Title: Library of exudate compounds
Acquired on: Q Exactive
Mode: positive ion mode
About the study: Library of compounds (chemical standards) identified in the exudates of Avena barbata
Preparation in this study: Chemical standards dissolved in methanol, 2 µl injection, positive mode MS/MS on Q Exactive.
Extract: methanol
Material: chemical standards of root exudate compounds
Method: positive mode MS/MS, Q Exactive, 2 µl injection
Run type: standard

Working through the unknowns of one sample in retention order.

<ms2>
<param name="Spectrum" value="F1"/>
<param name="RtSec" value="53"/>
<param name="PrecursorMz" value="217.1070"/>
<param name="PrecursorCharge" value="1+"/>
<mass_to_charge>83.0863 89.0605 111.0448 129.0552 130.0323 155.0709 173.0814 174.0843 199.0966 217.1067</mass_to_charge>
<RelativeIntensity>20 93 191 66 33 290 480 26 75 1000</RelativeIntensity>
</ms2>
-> Small ions: 155.0709 C8H11O3+, 129.0552 C6H9O3+, 111.0448 C6H7O2+, 89.0605 C4H9O2+.

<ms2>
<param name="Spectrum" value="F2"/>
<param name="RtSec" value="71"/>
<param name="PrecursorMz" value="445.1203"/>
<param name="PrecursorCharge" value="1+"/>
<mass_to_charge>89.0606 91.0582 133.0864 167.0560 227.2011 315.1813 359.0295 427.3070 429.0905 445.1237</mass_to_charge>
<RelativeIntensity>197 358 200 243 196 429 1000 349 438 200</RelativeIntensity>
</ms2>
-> Small ions: 133.0864 C6H13O3+, 89.0606 C4H9O2+.

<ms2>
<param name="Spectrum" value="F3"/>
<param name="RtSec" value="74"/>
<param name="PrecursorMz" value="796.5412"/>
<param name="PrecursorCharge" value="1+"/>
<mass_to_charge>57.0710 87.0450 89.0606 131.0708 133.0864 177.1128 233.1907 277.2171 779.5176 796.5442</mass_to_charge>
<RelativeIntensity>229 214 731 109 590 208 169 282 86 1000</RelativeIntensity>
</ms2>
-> Small ions: 133.0864 C6H13O3+, 131.0708 C6H11O3+, 89.0606 C4H9O2+, 87.0450 C4H7O2+.

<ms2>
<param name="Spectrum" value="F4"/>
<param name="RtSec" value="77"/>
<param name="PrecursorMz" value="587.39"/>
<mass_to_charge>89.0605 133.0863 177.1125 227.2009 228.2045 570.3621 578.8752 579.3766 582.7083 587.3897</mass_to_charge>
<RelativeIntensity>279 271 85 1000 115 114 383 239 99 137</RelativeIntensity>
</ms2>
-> Small ions: 133.0863 C6H13O3+, 89.0605 C4H9O2+.

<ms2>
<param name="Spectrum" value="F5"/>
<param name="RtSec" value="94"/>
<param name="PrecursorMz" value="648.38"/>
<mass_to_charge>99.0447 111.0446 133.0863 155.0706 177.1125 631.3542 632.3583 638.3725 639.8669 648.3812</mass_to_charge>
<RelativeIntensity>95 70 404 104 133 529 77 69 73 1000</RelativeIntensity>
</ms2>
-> Small ions: 155.0706 C8H11O3+, 133.0863 C6H13O3+, 111.0446 C6H7O2+, 99.0447 C5H7O2+.

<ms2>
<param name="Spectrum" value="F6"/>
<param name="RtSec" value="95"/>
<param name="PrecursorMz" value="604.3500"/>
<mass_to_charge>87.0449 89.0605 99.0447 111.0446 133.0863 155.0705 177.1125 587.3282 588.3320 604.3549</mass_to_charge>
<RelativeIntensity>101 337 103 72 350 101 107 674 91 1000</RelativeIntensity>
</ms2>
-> Small ions: 155.0705 C8H11O3+, 133.0863 C6H13O3+, 111.0446 C6H7O2+, 99.0447 C5H7O2+, 89.0605 C4H9O2+, 87.0449 C4H7O2+.

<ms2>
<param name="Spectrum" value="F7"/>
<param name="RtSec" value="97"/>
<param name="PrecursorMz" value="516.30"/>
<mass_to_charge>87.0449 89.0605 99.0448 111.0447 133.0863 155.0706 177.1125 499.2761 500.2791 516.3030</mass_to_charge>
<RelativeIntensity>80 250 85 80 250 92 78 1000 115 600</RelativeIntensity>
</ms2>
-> Small ions: 155.0706 C8H11O3+, 133.0863 C6H13O3+, 111.0447 C6H7O2+, 99.0448 C5H7O2+, 89.0605 C4H9O2+, 87.0449 C4H7O2+.

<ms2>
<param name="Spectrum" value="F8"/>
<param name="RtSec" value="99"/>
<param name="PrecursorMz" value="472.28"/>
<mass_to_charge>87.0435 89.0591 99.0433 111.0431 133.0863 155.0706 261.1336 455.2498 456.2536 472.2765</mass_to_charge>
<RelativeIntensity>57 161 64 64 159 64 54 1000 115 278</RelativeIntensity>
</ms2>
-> Small ions: 155.0706 C8H11O3+, 133.0863 C6H13O3+.

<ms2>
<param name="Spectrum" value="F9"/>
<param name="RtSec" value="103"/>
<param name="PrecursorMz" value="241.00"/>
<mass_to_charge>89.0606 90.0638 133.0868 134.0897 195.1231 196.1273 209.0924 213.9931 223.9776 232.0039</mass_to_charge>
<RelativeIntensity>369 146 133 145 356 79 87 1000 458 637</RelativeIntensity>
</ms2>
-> No annotation.

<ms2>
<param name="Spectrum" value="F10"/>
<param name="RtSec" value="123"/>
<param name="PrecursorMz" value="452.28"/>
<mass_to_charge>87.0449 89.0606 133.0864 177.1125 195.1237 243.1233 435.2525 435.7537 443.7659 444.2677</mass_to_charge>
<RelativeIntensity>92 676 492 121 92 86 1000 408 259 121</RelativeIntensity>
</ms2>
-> Small ions: 133.0864 C6H13O3+, 89.0606 C4H9O2+, 87.0449 C4H7O2+.

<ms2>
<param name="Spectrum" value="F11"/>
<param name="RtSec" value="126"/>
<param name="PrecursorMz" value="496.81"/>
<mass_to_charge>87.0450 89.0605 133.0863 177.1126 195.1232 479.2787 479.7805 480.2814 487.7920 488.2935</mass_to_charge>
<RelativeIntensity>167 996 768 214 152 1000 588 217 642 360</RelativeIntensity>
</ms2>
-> Small ions: 133.0863 C6H13O3+, 89.0605 C4H9O2+, 87.0450 C4H7O2+.

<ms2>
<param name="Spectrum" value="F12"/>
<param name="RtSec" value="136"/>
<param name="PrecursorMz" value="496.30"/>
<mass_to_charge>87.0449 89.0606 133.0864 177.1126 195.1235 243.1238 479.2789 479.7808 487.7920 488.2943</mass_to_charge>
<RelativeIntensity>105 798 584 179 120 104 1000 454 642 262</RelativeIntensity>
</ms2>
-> Small ions: 133.0864 C6H13O3+, 89.0606 C4H9O2+, 87.0449 C4H7O2+.

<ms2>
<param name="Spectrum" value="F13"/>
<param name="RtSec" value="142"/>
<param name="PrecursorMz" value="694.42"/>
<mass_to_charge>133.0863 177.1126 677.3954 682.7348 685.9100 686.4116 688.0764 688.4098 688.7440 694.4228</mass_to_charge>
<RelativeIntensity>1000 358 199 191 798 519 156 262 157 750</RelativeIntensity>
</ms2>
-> Small ions: 133.0863 C6H13O3+.

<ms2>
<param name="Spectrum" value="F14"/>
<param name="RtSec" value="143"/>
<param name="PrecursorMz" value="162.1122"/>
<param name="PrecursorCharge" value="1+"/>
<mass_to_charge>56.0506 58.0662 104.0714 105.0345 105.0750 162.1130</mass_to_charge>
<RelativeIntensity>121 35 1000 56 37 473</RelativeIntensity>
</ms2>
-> Small ions: 104.0714 C4H10NO2+.

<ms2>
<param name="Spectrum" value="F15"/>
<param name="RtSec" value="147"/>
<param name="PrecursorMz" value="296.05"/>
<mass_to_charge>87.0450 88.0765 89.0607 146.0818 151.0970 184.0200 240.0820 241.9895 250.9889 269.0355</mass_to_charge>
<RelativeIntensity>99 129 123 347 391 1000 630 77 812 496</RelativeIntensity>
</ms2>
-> Small ions: 89.0607 C4H9O2+, 88.0765 C4H10NO+, 87.0450 C4H7O2+.

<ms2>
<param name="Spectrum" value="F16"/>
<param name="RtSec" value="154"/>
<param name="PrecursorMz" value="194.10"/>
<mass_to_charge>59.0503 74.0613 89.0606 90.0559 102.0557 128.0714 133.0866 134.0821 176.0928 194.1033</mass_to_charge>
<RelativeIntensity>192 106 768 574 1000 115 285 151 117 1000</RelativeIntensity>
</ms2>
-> Not annotated.

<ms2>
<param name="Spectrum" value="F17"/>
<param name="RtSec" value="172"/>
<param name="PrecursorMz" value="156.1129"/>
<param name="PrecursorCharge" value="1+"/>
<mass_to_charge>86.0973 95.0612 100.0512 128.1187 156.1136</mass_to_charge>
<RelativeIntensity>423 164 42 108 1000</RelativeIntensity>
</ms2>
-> Small ions: 128.1187 C6H14N3+, 100.0512 C3H6N3O+, 95.0612 C5H7N2+, 86.0973 C5H12N+.

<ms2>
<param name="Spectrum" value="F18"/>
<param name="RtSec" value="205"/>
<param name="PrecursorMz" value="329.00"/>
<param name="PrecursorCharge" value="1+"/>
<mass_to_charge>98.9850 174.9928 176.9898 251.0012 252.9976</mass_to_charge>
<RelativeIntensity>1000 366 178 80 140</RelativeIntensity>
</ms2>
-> No confident match or formula.

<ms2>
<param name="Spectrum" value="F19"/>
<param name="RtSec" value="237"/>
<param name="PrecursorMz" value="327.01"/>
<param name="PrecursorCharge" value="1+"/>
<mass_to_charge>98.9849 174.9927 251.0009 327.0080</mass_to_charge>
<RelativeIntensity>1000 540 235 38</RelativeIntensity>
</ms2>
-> Unassigned.

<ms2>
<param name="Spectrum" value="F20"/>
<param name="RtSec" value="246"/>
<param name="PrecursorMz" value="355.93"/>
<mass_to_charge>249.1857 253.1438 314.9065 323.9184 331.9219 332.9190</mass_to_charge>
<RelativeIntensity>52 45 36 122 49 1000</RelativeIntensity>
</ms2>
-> Likely inorganic or metal-containing ion. Estimated probability 0.80.

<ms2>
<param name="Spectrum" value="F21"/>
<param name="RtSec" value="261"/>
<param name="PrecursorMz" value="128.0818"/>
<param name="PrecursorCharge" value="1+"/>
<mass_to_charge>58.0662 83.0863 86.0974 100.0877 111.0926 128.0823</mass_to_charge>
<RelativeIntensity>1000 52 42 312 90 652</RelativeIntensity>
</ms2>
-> Unassigned.

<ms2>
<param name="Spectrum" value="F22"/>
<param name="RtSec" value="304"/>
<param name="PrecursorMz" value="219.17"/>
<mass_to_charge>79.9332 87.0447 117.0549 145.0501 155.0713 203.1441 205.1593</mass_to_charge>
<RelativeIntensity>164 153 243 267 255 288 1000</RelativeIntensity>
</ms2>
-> Small ions: 117.0549 C5H9O3+, 87.0447 C4H7O2+.

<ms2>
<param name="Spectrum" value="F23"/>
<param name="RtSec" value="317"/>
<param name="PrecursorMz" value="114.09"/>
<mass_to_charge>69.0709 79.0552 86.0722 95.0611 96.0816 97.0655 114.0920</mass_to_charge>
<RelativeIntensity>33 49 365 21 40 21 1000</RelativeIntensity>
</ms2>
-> Unassigned.

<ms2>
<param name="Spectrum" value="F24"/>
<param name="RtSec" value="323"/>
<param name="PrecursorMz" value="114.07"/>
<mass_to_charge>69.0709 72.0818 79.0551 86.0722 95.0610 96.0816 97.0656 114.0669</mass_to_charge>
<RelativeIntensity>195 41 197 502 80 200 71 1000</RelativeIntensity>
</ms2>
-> Small ions: 97.0656 C6H9O+.

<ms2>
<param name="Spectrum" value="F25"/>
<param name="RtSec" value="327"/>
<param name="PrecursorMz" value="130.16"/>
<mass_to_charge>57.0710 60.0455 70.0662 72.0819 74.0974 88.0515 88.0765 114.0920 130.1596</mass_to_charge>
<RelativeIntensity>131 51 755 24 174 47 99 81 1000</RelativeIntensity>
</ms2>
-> Small ions: 74.0974 C4H12N+.

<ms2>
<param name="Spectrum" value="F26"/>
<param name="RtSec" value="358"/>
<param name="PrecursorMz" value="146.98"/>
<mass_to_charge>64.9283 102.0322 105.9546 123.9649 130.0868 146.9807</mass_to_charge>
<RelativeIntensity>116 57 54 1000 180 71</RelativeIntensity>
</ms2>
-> Likely magnesium adduct ion: MgC2H4N2O2Cl+. Estimated probability 0.69.

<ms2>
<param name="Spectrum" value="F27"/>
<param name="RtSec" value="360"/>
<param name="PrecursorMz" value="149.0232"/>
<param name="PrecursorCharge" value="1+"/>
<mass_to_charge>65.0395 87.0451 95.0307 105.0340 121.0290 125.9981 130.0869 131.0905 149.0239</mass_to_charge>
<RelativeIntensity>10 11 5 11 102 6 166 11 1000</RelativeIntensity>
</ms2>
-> No annotation.

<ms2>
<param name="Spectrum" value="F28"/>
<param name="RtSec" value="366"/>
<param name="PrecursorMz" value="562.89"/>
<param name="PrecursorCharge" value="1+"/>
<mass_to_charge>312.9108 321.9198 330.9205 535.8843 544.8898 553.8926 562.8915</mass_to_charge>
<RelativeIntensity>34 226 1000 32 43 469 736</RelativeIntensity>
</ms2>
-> Likely inorganic or metal-containing ion. Estimated probability 0.80.

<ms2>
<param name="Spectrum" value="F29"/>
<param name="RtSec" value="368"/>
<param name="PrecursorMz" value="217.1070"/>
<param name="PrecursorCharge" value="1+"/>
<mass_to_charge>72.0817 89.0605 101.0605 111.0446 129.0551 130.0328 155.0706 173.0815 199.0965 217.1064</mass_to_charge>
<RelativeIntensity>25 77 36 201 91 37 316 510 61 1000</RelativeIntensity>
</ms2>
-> Small ions: 155.0706 C8H11O3+, 129.0551 C6H9O3+, 111.0446 C6H7O2+, 101.0605 C5H9O2+, 89.0605 C4H9O2+.

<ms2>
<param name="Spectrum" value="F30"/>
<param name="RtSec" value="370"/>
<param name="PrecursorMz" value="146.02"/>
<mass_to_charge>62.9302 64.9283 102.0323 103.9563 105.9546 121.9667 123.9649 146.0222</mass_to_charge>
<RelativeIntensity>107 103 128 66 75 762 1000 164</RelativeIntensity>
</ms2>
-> Likely inorganic or metal-containing ion. Estimated probability 0.80.

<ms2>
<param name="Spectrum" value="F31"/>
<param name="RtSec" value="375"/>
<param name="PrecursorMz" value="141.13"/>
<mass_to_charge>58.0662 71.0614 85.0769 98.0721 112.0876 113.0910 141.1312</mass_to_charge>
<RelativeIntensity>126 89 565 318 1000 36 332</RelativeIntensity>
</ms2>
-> Not annotated.

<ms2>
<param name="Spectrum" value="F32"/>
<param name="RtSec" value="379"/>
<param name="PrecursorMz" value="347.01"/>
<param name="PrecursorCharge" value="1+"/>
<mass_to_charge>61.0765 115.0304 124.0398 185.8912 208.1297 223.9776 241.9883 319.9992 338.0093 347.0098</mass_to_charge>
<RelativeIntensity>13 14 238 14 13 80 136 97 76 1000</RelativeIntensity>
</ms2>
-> Small ions: 124.0398 C6H6NO2+, 61.0765 C2H9N2+.

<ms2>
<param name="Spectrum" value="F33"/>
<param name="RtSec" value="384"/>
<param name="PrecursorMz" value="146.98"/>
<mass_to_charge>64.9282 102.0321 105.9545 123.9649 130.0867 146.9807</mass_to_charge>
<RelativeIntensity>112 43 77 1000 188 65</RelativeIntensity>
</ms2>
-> Likely inorganic or metal-containing ion. Estimated probability 0.80.

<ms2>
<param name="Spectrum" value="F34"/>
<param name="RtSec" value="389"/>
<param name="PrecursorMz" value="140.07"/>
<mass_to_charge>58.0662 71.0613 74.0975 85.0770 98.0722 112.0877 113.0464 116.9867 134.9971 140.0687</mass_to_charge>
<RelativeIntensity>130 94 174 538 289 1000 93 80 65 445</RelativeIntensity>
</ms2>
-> No confident match or formula.
